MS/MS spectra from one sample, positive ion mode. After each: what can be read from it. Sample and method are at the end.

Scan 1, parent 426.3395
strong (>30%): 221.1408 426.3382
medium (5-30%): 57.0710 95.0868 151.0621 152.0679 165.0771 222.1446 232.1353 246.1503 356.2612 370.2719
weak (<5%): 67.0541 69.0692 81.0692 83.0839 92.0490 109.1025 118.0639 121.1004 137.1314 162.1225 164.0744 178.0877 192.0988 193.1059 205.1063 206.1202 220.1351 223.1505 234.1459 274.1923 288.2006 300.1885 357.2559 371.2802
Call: Tentative formulas, best first: C25H48NO2S+ (82% of fragment height). Top candidate: [M+H]+ of C25H47NO2S. If C25H48NO2S+: main product ions: 356.2612 C20H38NO2S+, 288.2006 C15H30NO2S+, 246.1503 C12H24NO2S+, 232.1353 C11H22NO2S+, 220.1351 C10H22NO2S+, 206.1202 C9H20NO2S+, 193.1059 C12H17S+, 178.0877 C7H16NO2S+, 164.0744 C6H14NO2S+, 137.1314 C10H17+, 121.1004 C9H13+, 118.0639 C8H8N+, 95.0868 C7H11+, 92.0490 C6H6N+, 83.0839 C6H11+, 81.0692 C6H9+, 69.0692 C5H9+, 67.0541 C5H7+, 57.0710 C4H9+. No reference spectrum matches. Retention 3.5 min.

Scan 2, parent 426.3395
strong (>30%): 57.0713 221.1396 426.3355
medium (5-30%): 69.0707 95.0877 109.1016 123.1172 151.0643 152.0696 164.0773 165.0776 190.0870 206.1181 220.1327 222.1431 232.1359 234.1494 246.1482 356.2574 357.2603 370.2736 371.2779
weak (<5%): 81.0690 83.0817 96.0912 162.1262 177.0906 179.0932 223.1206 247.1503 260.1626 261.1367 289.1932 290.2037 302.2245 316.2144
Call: By mass alone: 123.1172 C9H15+, 109.1016 C8H13+, 69.0707 C5H9+, 57.0713 C4H9+. Formula: undetermined. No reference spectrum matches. Retention 3.5 min.

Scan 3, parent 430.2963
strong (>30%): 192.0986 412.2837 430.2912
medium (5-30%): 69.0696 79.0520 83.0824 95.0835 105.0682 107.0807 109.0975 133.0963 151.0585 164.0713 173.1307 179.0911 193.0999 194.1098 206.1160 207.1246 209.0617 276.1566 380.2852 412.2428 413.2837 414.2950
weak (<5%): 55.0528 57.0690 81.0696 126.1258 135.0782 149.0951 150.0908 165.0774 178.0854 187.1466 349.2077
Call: By mass alone: 133.0963 C5H13N2O2+, 69.0696 C5H9+. Formula: undetermined. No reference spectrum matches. Retention 2.1 min.

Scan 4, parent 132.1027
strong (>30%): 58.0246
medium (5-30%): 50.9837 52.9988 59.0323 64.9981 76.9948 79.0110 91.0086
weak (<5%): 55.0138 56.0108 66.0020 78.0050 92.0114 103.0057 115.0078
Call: Tentative composition C6H14NO2+. A better scan would help confirm this. Some main peaks are unassigned, so the spectrum may be mixed. Retention 2.3 min.

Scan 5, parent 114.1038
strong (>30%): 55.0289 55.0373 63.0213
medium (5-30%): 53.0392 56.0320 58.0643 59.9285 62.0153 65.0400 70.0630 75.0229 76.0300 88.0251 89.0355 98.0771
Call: By mass alone: 58.0643 C3H8N+, 55.0289 C2H3N2+, 53.0392 C4H5+. Formula: undetermined. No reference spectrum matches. Retention 2.0 min.

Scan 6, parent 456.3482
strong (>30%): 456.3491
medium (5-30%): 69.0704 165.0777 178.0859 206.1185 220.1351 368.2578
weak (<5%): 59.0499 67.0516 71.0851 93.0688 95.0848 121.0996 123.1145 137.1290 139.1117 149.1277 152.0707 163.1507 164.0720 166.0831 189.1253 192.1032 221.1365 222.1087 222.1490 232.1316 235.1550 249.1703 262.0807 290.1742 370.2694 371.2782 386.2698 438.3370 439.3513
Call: Losses from the precursor: H2O to 438.3370. By mass alone: 71.0851 C5H11+, 69.0704 C5H9+, 59.0499 C3H7O+. Formula: undetermined. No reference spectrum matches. Retention 3.1 min.

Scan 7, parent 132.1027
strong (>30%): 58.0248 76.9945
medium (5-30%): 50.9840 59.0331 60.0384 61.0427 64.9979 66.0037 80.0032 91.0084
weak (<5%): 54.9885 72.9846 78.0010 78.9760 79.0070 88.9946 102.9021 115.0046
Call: Tentative composition C6H14NO2+. A better scan would help confirm this. Some main peaks are unassigned, so the spectrum may be mixed. Retention 2.2 min.

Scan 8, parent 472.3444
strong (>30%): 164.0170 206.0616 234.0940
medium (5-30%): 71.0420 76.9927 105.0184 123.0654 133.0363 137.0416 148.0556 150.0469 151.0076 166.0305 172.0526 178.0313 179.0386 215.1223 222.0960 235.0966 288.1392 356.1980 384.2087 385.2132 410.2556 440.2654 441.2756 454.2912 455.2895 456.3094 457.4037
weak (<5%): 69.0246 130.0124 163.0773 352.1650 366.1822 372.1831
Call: By mass alone: 105.0184 C3H5O4+. Tentative formulas, best first: C26H50NO4S+ (65% of fragment height). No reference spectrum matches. Retention 2.8 min.

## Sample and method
Study organism: Marine sponges, algae and tunicates
Study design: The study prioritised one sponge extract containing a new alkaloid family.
This injection: extract: n-BuOH partition of EtOH extract; method: UPLC-QTOF MS/MS, Agilent 6545; material: marine sponge n-BuOH extract
Project: Marine Specimens Lab
